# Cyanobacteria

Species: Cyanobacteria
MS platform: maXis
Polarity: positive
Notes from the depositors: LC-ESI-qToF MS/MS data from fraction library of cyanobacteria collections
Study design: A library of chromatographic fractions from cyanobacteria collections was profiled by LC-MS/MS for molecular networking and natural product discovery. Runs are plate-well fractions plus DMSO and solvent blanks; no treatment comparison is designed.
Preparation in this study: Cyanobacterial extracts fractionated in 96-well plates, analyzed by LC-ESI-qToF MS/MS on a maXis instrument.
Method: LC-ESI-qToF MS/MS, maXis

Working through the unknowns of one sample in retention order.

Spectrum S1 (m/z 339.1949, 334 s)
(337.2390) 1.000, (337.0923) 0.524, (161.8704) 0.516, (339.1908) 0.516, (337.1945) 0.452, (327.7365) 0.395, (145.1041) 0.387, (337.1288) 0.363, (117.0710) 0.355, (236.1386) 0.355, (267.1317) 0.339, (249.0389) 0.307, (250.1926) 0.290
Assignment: The ion is C20H28NaO3+. This ion alone may not settle the call.

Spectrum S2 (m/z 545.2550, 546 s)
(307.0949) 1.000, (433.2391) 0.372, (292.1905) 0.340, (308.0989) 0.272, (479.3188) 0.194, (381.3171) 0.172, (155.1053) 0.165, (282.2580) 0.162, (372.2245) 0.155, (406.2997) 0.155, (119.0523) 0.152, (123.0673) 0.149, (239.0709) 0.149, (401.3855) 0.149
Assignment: Ion formula probably C32H34N4NaO3+. This ion alone may not settle the call.

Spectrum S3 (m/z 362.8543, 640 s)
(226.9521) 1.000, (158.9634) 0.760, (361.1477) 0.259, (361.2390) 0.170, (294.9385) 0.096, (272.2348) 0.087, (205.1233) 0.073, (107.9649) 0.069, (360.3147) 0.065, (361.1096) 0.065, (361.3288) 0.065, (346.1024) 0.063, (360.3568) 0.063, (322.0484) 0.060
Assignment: Reads as inorganic or metal-containing ion. (p = 0.80)

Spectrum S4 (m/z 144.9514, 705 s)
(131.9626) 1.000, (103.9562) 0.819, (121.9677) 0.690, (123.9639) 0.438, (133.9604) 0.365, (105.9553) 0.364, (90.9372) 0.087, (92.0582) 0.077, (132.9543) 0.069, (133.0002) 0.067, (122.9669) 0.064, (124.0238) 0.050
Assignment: Reads as inorganic or metal-containing ion. (p = 0.80)

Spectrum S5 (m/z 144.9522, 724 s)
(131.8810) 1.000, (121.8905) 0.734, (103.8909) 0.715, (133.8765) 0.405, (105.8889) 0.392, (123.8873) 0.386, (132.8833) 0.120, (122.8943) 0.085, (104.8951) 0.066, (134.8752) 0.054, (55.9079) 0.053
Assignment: Reads as inorganic or metal-containing ion. (p = 0.80)
